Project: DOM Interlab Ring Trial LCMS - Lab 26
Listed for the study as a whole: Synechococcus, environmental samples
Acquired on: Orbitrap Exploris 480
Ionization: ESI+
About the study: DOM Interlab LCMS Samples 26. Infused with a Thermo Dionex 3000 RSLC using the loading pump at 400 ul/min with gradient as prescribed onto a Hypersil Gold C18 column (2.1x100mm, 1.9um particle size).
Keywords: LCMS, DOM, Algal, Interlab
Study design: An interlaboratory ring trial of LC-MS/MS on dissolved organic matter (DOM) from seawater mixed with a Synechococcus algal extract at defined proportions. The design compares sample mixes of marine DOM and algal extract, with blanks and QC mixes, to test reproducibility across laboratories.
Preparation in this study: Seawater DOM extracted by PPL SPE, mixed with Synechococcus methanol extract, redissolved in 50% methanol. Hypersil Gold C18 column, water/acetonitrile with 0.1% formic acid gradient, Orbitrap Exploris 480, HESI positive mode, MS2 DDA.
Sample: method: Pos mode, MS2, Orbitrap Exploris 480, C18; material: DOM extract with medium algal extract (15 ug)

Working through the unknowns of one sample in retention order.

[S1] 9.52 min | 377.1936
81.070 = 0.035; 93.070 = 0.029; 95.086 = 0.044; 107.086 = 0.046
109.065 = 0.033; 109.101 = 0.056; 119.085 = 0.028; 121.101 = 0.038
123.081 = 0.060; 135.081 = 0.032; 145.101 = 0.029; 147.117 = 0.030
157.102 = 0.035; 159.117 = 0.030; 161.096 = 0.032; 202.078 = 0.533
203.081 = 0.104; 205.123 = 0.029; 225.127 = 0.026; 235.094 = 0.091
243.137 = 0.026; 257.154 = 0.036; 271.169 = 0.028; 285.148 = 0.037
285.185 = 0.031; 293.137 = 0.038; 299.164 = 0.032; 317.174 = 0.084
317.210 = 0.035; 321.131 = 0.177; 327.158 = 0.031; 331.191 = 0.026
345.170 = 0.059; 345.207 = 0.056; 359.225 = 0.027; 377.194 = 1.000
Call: Tentative composition C19H30NaO6+. Another ion of the same compound would help confirm this.

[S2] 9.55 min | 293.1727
57.070 = 0.013 (C4H9+); 69.070 = 0.013 (C5H9+); 71.086 = 0.036 (C5H11+); 81.070 = 0.029 (C6H9+)
83.085 = 0.012 (C6H11+); 93.070 = 0.021 (C7H9+); 95.086 = 0.037 (C7H11+); 99.080 = 0.033 (C6H11O+)
107.085 = 0.016 (C8H11+); 109.101 = 0.030 (C8H13+); 111.080 = 0.015 (C7H11O+); 119.085 = 0.015 (C9H11+)
121.101 = 0.025 (C9H13+); 123.081 = 0.019 (C8H11O+); 123.117 = 0.016 (C9H15+); 133.101 = 0.017 (C10H13+)
135.117 = 0.013 (C10H15+); 147.117 = 0.012 (C11H15+); 149.096 = 0.013 (C10H13O+); 149.132 = 0.016 (C11H17+)
151.112 = 0.041 (C10H15O+); 159.117 = 0.015 (C12H15+); 161.096 = 0.033 (C11H13O+); 173.132 = 0.015 (C13H17+)
177.127 = 0.051 (C12H17O+); 191.107 = 0.013 (C12H15O2+); 202.078 = 0.120; 203.083 = 0.022
209.118 = 0.031 (C12H17O3+ (C3H9NaO lost)); 219.137 = 0.021 (C14H19O2+ (CH7NaO2 lost)); 233.154 = 0.021 (C15H21O2+ (H5NaO2 lost)); 237.112 = 0.064
261.148 = 0.028; 275.164 = 0.015; 275.201 = 0.066; 293.172 = 1.000 (precursor)
Call: Composition C15H26NaO4+; not identified further. Another ion of the same compound would help confirm this. Estimated probability 0.97.

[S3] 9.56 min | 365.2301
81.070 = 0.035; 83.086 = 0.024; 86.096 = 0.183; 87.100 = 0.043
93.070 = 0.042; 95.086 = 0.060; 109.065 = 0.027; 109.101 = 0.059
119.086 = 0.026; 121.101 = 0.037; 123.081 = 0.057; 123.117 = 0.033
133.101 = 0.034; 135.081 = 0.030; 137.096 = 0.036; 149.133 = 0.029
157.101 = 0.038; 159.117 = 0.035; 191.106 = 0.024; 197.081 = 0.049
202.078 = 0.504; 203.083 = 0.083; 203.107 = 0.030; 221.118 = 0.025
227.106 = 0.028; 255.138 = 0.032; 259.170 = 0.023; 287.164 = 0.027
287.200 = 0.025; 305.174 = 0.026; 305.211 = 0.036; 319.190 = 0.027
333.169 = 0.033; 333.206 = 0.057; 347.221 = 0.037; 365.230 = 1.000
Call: By mass alone: 157.101 C12H13+, 149.133 C11H17+, 137.096 C9H13O+, 135.081 C9H11O+, 133.101 C10H13+, 123.117 C9H15+, 123.081 C8H11O+, 121.101 C9H13+, 119.086 C9H11+, 109.101 C8H13+, 109.065 C7H9O+, 95.086 C7H11+, 93.070 C7H9+, 86.096 C5H12N+, 81.070 C6H9+. Possible markers: 86.096 (leucine or isoleucine immonium). No confident formula. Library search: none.

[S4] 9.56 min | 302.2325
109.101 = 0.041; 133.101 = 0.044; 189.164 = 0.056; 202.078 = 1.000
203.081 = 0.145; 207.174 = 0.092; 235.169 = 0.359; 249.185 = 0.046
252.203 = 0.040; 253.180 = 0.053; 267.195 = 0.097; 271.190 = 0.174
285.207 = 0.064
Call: Ion C16H32NO4+, likely [M+NH4]+ of C16H28O4; structure open.

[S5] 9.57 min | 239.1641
57.034 = 0.275 (C3H5O+); 57.070 = 0.211 (C4H9+); 69.070 = 0.129 (C5H9+); 71.086 = 0.116 (C5H11+)
81.070 = 0.219 (C6H9+); 83.086 = 0.129 (C6H11+); 85.065 = 0.429 (C5H9O+); 93.070 = 0.123 (C7H9+)
95.085 = 0.344 (C7H11+); 97.101 = 0.105 (C7H13+); 99.081 = 0.109 (C6H11O+); 105.070 = 0.096 (C8H9+)
107.086 = 0.154 (C8H11+); 109.101 = 0.281 (C8H13+); 113.060 = 0.095 (C6H9O2+); 119.086 = 0.142 (C9H11+)
121.101 = 0.129 (C9H13+); 123.080 = 0.613 (C8H11O+); 123.117 = 0.145 (C9H15+); 125.096 = 0.101 (C8H13O+)
133.101 = 0.159 (C10H13+); 135.117 = 0.092 (C10H15+); 147.117 = 0.117 (C11H15+ (C3H8O3 lost)); 149.132 = 0.153 (C11H17+ (C3H6O3 lost))
161.132 = 0.272 (C12H17+ (C2H6O3 lost)); 179.107 = 0.137 (C11H15O2+ (C3H8O lost)); 179.143 = 0.176 (C12H19O+ (C2H4O2 lost)); 193.159 = 0.109 (C13H21O+ (CH2O2 lost))
202.078 = 1.000; 203.081 = 0.169; 203.179 = 0.133; 207.138 = 0.436 (C13H19O2+ (CH4O lost))
211.169 = 0.327 (C13H23O2+ (CO lost)); 221.154 = 0.155 (C14H21O2+ (H2O lost)); 221.191 = 0.098; 239.164 = 0.534 (precursor)
Call: Composition C14H23O3+; not identified further. Estimated probability 1.00.

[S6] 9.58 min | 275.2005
67.054 = 0.056 (C5H7+); 69.070 = 0.048 (C5H9+); 81.070 = 0.069 (C6H9+); 91.054 = 0.039 (C7H7+)
93.070 = 0.048 (C7H9+); 95.085 = 0.091 (C7H11+); 105.070 = 0.062 (C8H9+); 107.085 = 0.072 (C8H11+)
109.101 = 0.085 (C8H13+); 119.085 = 0.073 (C9H11+); 121.101 = 0.093 (C9H13+); 131.085 = 0.051 (C10H11+)
133.101 = 0.103 (C10H13+); 135.117 = 0.041 (C10H15+); 145.101 = 0.060 (C11H13+); 147.117 = 0.083 (C11H15+)
149.096 = 0.073 (C10H13O+); 159.080 = 0.036 (C11H11O+); 159.117 = 0.057 (C12H15+); 161.133 = 0.043 (C12H17+)
173.096 = 0.052 (C12H13O+); 173.133 = 0.083 (C13H17+); 187.112 = 0.059 (C13H15O+ (C5H12O lost)); 197.132 = 0.037 (C15H17+ (C3H10O2 lost))
201.128 = 0.067 (C14H17O+ (C4H10O lost)); 202.078 = 0.459; 203.083 = 0.052; 215.107 = 0.083
215.143 = 0.114 (C15H19O+ (C3H8O lost)); 233.153 = 0.040 (C15H21O2+ (C3H6 lost)); 243.102 = 0.041; 243.138 = 0.103
247.206 = 0.036 (C17H27O+ (CO lost)); 257.154 = 0.085; 257.190 = 0.100 (C18H25O+ (H2O lost)); 275.200 = 1.000 (precursor)
Call: Composition C18H27O2+; not identified further. Estimated probability 1.00.

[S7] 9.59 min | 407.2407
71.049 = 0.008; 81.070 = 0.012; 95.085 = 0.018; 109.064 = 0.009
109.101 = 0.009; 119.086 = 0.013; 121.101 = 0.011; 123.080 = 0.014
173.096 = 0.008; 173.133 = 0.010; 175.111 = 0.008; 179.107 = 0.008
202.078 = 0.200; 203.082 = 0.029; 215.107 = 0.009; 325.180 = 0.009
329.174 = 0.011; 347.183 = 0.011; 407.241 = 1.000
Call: By mass alone: 123.080 C8H11O+, 121.101 C9H13+, 119.086 C9H11+, 95.085 C7H11+, 81.070 C6H9+. No confident formula. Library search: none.

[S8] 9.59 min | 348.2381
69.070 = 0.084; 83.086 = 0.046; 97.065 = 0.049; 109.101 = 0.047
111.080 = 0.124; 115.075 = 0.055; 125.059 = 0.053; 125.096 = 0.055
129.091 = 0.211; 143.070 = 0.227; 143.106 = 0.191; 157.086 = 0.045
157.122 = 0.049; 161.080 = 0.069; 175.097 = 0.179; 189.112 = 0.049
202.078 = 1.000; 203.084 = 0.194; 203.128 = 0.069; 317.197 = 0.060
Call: Composition C17H34NO6+; not identified further. A better scan would help confirm this.

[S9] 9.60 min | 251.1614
67.054 = 0.043 (C5H7+); 69.070 = 0.053 (C5H9+); 79.054 = 0.027 (C6H7+); 81.070 = 0.087 (C6H9+)
83.049 = 0.072 (C5H7O+); 83.086 = 0.023 (C6H11+); 93.070 = 0.065 (C7H9+); 95.085 = 0.118 (C7H11+)
97.065 = 0.099 (C6H9O+); 107.085 = 0.073 (C8H11+); 109.101 = 0.071 (C8H13+); 113.060 = 0.071 (C6H9O2+)
119.086 = 0.027 (C9H11+); 121.101 = 0.107 (C9H13+); 123.080 = 0.023 (C8H11O+); 125.060 = 0.115 (C7H9O2+)
131.086 = 0.031 (C10H11+); 135.080 = 0.029 (C9H11O+); 135.117 = 0.030 (C10H15+); 137.096 = 0.024 (C9H13O+)
139.075 = 0.030 (C8H11O2+); 143.070 = 0.028 (C7H11O3+); 149.096 = 0.029 (C10H13O+); 153.091 = 0.020 (C9H13O2+ (C4H11NaO lost))
163.148 = 0.083 (C12H19+ (CH5NaO3 lost)); 173.133 = 0.020 (C13H17+ (H7NaO3 lost)); 181.159 = 0.449 (C12H21O+ (CH3NaO2 lost)); 187.148 = 0.038
191.143 = 0.020 (C13H19O+ (H5NaO2 lost)); 195.174 = 0.039; 202.078 = 0.053; 205.159 = 0.031
215.143 = 0.031; 223.169 = 0.070; 233.154 = 0.046; 251.162 = 1.000 (precursor)
Call: Ion C13H24NaO3+, likely [M+Na]+ of C13H24O3; structure open. Another ion of the same compound would help confirm this. Estimated probability 0.71.

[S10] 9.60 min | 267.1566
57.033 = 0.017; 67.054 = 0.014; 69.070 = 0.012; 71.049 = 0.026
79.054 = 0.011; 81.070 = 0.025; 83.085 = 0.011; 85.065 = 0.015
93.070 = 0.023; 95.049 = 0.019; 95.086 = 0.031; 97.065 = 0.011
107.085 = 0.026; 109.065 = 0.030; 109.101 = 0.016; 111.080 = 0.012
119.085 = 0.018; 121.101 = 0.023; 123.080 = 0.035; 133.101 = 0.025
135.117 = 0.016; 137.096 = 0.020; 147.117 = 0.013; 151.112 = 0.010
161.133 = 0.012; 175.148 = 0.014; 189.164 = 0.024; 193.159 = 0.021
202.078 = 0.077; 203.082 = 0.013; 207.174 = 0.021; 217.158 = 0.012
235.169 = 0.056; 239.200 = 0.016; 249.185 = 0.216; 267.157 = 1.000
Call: Composition C13H24NaO4+; not identified further. Another ion of the same compound would help confirm this.

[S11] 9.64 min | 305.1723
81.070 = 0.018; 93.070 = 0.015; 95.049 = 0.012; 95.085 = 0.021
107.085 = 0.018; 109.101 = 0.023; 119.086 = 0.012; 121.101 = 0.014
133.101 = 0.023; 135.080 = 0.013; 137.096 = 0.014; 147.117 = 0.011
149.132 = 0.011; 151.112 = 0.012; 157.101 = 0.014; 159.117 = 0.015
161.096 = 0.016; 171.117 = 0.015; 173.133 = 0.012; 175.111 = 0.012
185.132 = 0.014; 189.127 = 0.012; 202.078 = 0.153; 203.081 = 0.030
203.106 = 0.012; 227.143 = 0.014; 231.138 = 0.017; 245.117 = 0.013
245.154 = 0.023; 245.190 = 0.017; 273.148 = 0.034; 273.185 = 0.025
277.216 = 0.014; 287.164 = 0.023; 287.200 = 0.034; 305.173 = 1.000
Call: Composition C16H26NaO4+; not identified further. Another ion of the same compound would help confirm this.

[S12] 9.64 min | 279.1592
57.070 = 0.063 (C4H9+); 71.086 = 0.071 (C5H11+); 81.070 = 0.042 (C6H9+); 95.086 = 0.052 (C7H11+)
109.101 = 0.048 (C8H13+); 121.101 = 0.043 (C9H13+); 149.023 = 1.000 (C8H5O3+); 163.112 = 0.043 (C11H15O+)
167.034 = 0.088 (C8H7O4+); 202.078 = 0.142; 205.122 = 0.056 (C13H17O2+ (C3H6O2 lost)); 219.174 = 0.192
247.169 = 0.137; 279.157 = 0.105 (precursor)
Call: Ion C16H23O4+, likely [M+H]+ of C16H22O4; structure open. Class: Benzene and substituted derivatives. Estimated probability 1.00.
Ranked candidates for C16H22O4 [M+H]+: MEHP, CCCCC(CC)COC(=O)c1ccccc1C(=O)O, p=0.30 | Dibutyl phthalate, CCCCOC(=O)c1ccccc1C(=O)OCCCC, p=0.18 | Octyl hydrogen phthalate, CCCCCCCCOC(=O)c1ccccc1C(=O)O, p=0.12 | Diisobutyl phthalate, CC(C)COC(=O)c1ccccc1C(=O)OCC(C)C, p=0.06 | not listed, p=0.34

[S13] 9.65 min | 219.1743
57.070 = 0.071 (C4H9+); 93.070 = 0.021 (C7H9+); 95.085 = 0.030 (C7H11+); 107.085 = 0.037 (C8H11+)
109.101 = 0.024 (C8H13+); 119.085 = 0.025 (C9H11+); 121.101 = 0.042 (C9H13+ (C6H10O lost)); 123.080 = 0.019 (C8H11O+ (C7H12 lost))
131.086 = 0.022 (C10H11+ (C5H12O lost)); 135.080 = 0.023 (C9H11O+ (C6H12 lost)); 135.117 = 0.045 (C10H15+ (C5H8O lost)); 137.096 = 0.022 (C9H13O+ (C6H10 lost))
145.101 = 0.044 (C11H13+ (C4H10O lost)); 149.096 = 0.018 (C10H13O+ (C5H10 lost)); 149.133 = 0.026 (C11H17+ (C4H6O lost)); 159.080 = 0.027
159.117 = 0.075 (C12H15+ (C3H8O lost)); 161.096 = 0.017 (C11H13O+ (C4H10 lost)); 161.133 = 0.024 (C12H17+ (C3H6O lost)); 163.075 = 0.021
163.112 = 0.035 (C11H15O+ (C4H8 lost)); 163.148 = 0.026 (C12H19+ (C3H4O lost)); 173.096 = 0.021; 173.132 = 0.032 (C13H17+ (C2H6O lost))
177.091 = 0.025; 177.127 = 0.029 (C12H17O+ (C3H6 lost)); 177.164 = 0.018 (C13H21+ (C2H2O lost)); 187.112 = 0.017
191.107 = 0.017; 191.143 = 0.019 (C13H19O+ (C2H4 lost)); 201.127 = 0.039; 201.164 = 0.027 (C15H21+ (H2O lost))
202.078 = 0.185; 203.082 = 0.037; 203.143 = 0.017 (C14H19O+ (CH4 lost)); 219.174 = 1.000 (precursor)
Call: Composition C15H23O+; not identified further. Estimated probability 1.00.

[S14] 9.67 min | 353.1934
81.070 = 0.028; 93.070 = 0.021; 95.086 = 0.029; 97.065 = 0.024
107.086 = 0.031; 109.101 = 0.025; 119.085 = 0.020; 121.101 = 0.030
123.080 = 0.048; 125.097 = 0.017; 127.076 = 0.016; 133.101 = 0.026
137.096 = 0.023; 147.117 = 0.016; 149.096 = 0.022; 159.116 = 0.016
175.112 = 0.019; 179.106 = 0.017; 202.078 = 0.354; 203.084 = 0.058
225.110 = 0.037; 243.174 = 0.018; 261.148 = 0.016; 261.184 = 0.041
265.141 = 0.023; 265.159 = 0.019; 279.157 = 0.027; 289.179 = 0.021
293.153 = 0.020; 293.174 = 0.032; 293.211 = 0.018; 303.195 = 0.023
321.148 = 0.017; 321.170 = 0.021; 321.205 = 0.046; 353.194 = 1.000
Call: Tentative composition C17H30NaO6+. Another ion of the same compound would help confirm this.

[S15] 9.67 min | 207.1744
67.054 = 0.040 (C5H7+); 69.070 = 0.035 (C5H9+); 81.070 = 0.083 (C6H9+); 93.070 = 0.063 (C7H9+)
95.086 = 0.141 (C7H11+); 105.070 = 0.069 (C8H9+); 107.085 = 0.078 (C8H11+); 109.065 = 0.045 (C7H9O+ (C7H14 lost))
109.101 = 0.127 (C8H13+ (C6H10O lost)); 115.964 = 0.044; 119.085 = 0.116 (C9H11+ (C5H12O lost)); 121.101 = 0.079 (C9H13+ (C5H10O lost))
123.081 = 0.070 (C8H11O+ (C6H12 lost)); 123.117 = 0.086 (C9H15+ (C5H8O lost)); 133.101 = 0.175 (C10H13+ (C4H10O lost)); 135.117 = 0.049 (C10H15+ (C4H8O lost))
137.096 = 0.064 (C9H13O+ (C5H10 lost)); 137.132 = 0.035 (C10H17+ (C4H6O lost)); 147.080 = 0.070; 147.117 = 0.147 (C11H15+ (C3H8O lost))
149.132 = 0.063 (C11H17+ (C3H6O lost)); 151.075 = 0.034; 151.112 = 0.045 (C10H15O+ (C4H8 lost)); 161.096 = 0.036
161.133 = 0.139 (C12H17+ (C2H6O lost)); 165.091 = 0.032; 165.128 = 0.043 (C11H17O+ (C3H6 lost)); 175.112 = 0.038
179.107 = 0.030; 179.143 = 0.064 (C12H19O+ (C2H4 lost)); 189.128 = 0.088; 189.164 = 0.242 (C14H21+ (H2O lost))
192.093 = 0.038; 202.078 = 0.321; 203.082 = 0.049; 207.174 = 1.000 (precursor)
Call: Composition C14H23O+; not identified further. Estimated probability 1.00.
